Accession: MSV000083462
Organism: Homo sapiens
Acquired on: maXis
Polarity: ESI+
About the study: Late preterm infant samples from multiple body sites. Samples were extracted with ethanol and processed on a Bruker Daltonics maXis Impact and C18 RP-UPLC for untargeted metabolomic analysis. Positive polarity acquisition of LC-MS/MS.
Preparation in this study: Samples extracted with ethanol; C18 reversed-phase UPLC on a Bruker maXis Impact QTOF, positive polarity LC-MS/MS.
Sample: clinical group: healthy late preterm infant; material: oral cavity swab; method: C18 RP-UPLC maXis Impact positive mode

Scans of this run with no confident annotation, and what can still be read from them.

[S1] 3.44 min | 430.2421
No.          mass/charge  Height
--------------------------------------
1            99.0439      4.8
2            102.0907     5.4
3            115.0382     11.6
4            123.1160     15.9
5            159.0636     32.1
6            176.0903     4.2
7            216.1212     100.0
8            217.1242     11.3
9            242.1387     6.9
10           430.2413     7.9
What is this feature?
Fragment formulas: 216.1212 C10H18NO4+, 159.0636 C7H11O4+, 123.1160 C9H15+, 115.0382 C5H7O3+. [M+H]+ of C21H35NO8, probably COC(=O)CCC(=O)OCCN1C(C)(C)CC(OC(=O)CCC(=O)OC)CC1(C)C. Likely class: Carboxylic acids and derivatives. Estimated probability 0.78.
Possible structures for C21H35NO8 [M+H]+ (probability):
COC(=O)CCC(=O)OCCN1C(C)(C)CC(OC(=O)CCC(=O)OC)CC1(C)C: 78%
something else: 22%

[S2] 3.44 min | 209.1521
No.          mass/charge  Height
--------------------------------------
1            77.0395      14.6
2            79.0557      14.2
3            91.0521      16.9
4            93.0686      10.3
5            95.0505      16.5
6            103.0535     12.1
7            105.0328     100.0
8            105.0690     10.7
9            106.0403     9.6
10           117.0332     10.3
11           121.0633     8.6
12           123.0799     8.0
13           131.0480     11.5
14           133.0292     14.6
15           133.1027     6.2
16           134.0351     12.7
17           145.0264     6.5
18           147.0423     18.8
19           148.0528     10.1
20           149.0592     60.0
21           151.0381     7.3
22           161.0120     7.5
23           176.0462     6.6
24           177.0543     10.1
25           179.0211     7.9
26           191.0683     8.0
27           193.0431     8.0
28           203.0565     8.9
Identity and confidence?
Ion formula probably C13H21O2+. This scan alone may not settle the call. Estimated probability 0.77.

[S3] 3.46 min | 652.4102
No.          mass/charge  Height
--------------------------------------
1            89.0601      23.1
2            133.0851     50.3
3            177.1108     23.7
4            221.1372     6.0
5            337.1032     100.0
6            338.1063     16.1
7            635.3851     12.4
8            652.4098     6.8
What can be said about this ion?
Fragments: 177.1108 C8H17O4+, 133.0851 C6H13O3+, 89.0601 C4H9O2+. Ion formula C28H62NO15+; adduct and structure open.

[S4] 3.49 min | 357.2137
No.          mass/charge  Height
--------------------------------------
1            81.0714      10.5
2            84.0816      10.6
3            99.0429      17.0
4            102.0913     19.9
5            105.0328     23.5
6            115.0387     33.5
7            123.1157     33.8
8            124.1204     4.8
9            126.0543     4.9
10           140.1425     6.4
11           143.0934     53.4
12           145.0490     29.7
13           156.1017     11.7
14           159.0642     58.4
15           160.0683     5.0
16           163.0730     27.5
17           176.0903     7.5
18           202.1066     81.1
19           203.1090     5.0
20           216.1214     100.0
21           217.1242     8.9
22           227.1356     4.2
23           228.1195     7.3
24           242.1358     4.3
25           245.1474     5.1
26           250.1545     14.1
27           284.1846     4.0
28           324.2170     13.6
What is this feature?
Small ions: 140.1425 C9H18N+, 84.0816 C5H10N+, 81.0714 C6H9+. No confident formula. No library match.

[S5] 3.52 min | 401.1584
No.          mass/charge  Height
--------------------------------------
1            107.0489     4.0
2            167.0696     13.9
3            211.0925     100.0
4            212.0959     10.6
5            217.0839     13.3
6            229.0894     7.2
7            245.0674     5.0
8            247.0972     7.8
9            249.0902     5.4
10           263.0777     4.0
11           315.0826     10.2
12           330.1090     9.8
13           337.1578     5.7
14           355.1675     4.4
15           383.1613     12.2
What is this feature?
Peaks explained: 315.0826 C17H15O6+, 217.0839 C13H13O3+, 167.0696 C9H11O3+. Ion formula probably C22H25O7+. Some main peaks are unassigned, so the spectrum may be mixed.

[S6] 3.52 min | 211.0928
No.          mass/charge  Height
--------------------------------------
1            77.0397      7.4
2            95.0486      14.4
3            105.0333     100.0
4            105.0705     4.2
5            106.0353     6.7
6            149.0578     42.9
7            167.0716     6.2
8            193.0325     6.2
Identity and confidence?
[M+Na]+ of C9H16O4; best candidate, uncertain: Azelaic acid, O=C(O)CCCCCCCC(=O)O. This ion alone may not settle the call. Estimated probability 0.65.

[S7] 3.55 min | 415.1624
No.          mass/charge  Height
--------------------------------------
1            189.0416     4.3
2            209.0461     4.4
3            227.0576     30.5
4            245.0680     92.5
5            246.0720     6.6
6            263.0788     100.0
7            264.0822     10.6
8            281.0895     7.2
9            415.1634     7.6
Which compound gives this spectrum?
Ion formula probably C19H27O10+. May be an in-source fragment. Some main peaks are unassigned, so the spectrum may be mixed.

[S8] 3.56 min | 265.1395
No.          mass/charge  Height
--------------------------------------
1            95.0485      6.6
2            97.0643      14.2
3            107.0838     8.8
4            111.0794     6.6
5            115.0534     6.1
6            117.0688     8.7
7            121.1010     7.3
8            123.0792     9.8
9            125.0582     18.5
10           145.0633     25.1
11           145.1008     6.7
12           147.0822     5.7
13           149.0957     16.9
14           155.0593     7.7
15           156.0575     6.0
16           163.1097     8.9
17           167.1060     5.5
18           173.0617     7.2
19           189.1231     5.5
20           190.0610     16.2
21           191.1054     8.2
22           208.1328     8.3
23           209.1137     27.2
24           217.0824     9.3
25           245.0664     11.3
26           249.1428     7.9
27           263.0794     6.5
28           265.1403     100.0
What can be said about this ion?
Assigned ions: 149.0957 C10H13O+, 117.0688 C9H9+, 97.0643 C6H9O+. Likely formula C13H22O4 ([M+Na]+, ion C13H22NaO4+). Estimated probability 0.76.

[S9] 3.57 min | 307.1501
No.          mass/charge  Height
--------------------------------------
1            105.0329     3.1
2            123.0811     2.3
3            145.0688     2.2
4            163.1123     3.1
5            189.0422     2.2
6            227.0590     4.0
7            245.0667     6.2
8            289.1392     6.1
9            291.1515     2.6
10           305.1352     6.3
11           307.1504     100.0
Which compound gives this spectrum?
Mass differences fit H2O to 289.1392. Ion formula probably C15H24NaO5+. This scan alone may not settle the call.

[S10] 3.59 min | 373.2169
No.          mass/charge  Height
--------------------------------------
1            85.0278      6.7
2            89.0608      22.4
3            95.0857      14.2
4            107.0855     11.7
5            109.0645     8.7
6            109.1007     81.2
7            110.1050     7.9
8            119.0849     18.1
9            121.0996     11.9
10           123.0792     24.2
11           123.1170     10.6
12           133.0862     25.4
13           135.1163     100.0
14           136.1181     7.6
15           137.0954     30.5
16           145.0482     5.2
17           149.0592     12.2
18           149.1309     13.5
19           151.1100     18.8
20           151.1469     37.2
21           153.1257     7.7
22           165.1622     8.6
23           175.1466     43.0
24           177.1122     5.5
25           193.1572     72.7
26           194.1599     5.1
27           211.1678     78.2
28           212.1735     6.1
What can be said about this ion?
Small ions: 123.1170 C9H15+, 107.0855 C8H11+, 95.0857 C7H11+, 89.0608 C4H9O2+. Commonly read as 89.0608 (polyethylene glycol unit), though other structures fit. No confident formula. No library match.

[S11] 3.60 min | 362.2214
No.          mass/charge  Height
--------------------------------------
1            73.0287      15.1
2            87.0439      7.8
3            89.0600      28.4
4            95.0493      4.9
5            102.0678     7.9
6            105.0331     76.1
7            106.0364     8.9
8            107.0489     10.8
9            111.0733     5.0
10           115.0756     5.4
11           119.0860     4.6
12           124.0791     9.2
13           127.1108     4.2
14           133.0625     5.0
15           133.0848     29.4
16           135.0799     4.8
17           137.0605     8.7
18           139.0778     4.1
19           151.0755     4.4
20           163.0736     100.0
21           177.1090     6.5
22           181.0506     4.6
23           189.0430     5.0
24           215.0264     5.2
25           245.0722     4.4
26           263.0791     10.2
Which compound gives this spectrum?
Small ions: 89.0600 C4H9O2+, 87.0439 C4H7O2+, 73.0287 C3H5O2+. Commonly read as 89.0600 (polyethylene glycol unit), though other structures fit. No confident formula. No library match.

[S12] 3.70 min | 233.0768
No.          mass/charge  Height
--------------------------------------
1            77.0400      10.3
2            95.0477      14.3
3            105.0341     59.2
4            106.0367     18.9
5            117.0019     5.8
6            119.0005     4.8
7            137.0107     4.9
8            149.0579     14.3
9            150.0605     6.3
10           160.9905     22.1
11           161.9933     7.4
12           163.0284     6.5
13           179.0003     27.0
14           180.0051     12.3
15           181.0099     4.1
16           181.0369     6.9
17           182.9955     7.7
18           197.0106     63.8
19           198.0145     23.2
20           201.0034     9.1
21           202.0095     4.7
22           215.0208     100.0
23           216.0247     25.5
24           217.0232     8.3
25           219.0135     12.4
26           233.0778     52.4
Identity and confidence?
Ion formula C11H14NaO4+; adduct and structure open. This ion alone may not settle the call. Some main peaks are unassigned, so the spectrum may be mixed.

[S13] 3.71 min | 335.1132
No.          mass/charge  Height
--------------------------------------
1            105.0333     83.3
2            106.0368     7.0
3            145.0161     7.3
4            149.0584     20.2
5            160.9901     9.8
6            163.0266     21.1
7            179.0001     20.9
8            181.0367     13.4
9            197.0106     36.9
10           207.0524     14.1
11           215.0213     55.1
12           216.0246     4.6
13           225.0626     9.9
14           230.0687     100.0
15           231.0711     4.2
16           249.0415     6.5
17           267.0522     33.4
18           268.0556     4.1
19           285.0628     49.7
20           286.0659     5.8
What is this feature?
Reads as metal adduct ion. Estimated probability 0.52.

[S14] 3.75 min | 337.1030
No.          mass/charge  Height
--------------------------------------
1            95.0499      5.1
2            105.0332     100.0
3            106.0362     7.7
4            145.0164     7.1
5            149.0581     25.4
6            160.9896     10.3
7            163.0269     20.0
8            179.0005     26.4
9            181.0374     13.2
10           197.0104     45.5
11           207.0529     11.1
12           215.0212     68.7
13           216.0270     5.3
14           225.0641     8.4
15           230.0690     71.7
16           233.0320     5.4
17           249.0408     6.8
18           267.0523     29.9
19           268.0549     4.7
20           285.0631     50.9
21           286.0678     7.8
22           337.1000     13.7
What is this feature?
Peaks explained: 105.0332 C7H5O+, 95.0499 C6H7O+. [M+Na]+ of C18H18O5, probably Diethylene glycol dibenzoate, O=C(OCCOCCOC(=O)c1ccccc1)c1ccccc1. Some main peaks are unassigned, so the spectrum may be mixed.

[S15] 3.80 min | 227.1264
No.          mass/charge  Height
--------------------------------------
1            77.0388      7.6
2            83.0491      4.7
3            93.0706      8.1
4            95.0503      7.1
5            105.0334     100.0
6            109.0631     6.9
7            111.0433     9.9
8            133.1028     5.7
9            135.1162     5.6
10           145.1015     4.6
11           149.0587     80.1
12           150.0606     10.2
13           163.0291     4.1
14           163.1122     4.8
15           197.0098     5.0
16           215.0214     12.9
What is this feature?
Fragments: 149.0587 C9H9O2+, 111.0433 C6H7O2+, 105.0334 C7H5O+. Likely formula C12H18O4 ([M+H]+, ion C12H19O4+). Estimated probability 0.90.

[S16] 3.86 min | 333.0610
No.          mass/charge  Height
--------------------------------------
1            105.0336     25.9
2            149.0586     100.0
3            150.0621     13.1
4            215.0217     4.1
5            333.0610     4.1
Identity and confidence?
[M+Na]+ of C12H14N4O4S; best candidate, uncertain: Sulfadimethoxine, COc1cc(NS(=O)(=O)c2ccc(N)cc2)nc(OC)n1. Likely class: Benzene and substituted derivatives. This ion alone may not settle the call. Estimated probability 0.68.

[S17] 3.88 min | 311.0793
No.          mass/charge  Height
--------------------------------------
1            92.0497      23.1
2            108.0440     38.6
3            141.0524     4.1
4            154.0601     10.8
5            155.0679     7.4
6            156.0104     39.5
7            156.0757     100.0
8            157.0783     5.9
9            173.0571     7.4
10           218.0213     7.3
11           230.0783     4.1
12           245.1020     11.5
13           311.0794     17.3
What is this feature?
[M+H]+ of C12H14N4O4S; best candidate, uncertain: Sulfadimethoxine, COc1cc(NS(=O)(=O)c2ccc(N)cc2)nc(OC)n1. Likely class: Benzene and substituted derivatives. This scan alone may not settle the call. Estimated probability 0.69.
Possible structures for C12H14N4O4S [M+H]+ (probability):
Sulfadimethoxine, COc1cc(NS(=O)(=O)c2ccc(N)cc2)nc(OC)n1: 69%
sulphamoprine, COc1cc(OC)nc(NS(=O)(=O)c2ccc(N)cc2)n1: 8%
Sulfadoxine, COc1ncnc(NS(=O)(=O)c2ccc(N)cc2)c1OC: 4%
something else: 19%

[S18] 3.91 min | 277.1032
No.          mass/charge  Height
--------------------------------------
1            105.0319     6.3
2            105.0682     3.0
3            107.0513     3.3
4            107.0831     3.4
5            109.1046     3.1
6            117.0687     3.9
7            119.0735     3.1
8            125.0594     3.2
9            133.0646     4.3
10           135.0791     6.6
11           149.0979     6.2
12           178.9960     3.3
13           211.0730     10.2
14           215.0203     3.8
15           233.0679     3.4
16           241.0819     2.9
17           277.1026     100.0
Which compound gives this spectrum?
Mass differences fit 2 H2O to 241.0819. Ion formula probably C13H18NaO5+. This scan alone may not settle the call. Estimated probability 0.65.

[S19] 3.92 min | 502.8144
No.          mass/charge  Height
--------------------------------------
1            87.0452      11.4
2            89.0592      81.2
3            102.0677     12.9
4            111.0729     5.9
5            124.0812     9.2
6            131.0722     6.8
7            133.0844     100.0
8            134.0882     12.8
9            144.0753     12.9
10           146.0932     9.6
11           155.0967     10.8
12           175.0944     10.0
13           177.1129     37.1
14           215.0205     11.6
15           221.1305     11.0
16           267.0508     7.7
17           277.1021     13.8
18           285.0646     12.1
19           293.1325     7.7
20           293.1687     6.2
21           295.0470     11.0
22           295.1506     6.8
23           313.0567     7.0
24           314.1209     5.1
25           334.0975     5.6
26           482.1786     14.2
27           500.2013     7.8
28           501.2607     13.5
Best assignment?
Small ions: 89.0592 C4H9O2+, 87.0452 C4H7O2+. Commonly read as 89.0592 (polyethylene glycol unit), though other structures fit. No confident formula. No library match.
